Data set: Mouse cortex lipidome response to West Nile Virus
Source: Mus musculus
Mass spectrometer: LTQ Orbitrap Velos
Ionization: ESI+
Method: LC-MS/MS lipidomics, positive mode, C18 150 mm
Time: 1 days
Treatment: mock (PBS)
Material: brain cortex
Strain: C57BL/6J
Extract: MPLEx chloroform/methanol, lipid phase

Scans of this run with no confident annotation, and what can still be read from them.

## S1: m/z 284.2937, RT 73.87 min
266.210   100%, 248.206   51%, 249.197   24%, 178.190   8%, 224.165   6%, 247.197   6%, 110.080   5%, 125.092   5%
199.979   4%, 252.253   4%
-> Ion formula probably C18H38NO+.

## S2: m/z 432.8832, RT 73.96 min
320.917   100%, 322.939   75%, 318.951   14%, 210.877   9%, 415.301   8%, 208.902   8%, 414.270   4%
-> Likely inorganic or metal-containing ion. This scan alone may not settle the call.

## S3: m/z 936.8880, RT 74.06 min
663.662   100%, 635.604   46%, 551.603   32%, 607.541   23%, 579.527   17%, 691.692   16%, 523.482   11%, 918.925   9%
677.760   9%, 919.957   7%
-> Fragments: 691.692 C46H91O3+, 663.662 C44H87O3+. C59H118NO6+; most likely C59H114O6 as [M+NH4]+. No structure assigned.

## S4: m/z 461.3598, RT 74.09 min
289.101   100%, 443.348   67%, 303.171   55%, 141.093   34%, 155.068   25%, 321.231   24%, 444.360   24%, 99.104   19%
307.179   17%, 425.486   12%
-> Ion formula C29H49O4+; adduct and structure open. This scan alone may not settle the call. Much of the strong signal is not assigned to this ion.

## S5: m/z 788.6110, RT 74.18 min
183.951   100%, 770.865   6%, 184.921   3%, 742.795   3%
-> Ion formula probably C44H87NO8P+. This scan alone may not settle the call.

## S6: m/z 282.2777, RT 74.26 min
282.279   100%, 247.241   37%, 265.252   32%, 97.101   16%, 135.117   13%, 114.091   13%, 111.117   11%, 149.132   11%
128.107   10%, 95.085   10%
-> Mass differences fit NH3 to 265.252, H2O + NH3 to 247.241. Main product ions: 265.252 C18H33O+, 247.241 C18H31+. Tentatively the lipid FA 18:1 amide (C18H35NO, [M+H]+).

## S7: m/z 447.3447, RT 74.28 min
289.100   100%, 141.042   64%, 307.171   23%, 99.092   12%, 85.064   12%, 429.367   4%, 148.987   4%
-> Ion formula probably C28H47O4+. This scan alone may not settle the call. Much of the strong signal is not assigned to this ion.

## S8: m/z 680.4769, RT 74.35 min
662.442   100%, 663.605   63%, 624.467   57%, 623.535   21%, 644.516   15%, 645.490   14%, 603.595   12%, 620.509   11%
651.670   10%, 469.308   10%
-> Ion formula probably C42H67NO4P+. This ion alone may not settle the call.

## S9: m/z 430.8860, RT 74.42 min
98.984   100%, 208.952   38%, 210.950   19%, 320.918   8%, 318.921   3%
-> Likely inorganic or metal-containing ion.

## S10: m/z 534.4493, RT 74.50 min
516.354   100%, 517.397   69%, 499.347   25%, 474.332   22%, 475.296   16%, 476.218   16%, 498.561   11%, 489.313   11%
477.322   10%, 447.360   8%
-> Ion formula probably C33H60NO4+. This scan alone may not settle the call. Much of the strong signal is not assigned to this ion.

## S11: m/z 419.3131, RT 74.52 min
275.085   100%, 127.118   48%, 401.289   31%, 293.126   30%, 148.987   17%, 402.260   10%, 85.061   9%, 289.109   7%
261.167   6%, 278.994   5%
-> Ion formula C26H43O4+; adduct and structure open. This scan alone may not settle the call. Much of the strong signal is not assigned to this ion.

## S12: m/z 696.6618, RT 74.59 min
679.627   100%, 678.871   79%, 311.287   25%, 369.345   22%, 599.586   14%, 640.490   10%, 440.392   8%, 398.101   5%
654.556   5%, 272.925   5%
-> Ion formula probably C47H86NO2+.

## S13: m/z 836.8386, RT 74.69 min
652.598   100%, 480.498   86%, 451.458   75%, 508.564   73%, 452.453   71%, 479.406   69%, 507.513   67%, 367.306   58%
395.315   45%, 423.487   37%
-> Ion formula probably C54H110NO4+. This scan alone may not settle the call.

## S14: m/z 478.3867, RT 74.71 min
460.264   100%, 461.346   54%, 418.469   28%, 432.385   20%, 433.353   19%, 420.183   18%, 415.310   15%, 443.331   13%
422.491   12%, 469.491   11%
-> Mass differences fit CH2O2 to 432.385. Ion formula probably C29H52NO4+.

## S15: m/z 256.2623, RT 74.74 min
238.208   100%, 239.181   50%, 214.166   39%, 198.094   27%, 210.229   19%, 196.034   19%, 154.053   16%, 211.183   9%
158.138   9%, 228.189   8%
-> Ion formula probably C16H34NO+. Much of the strong signal is not assigned to this ion.
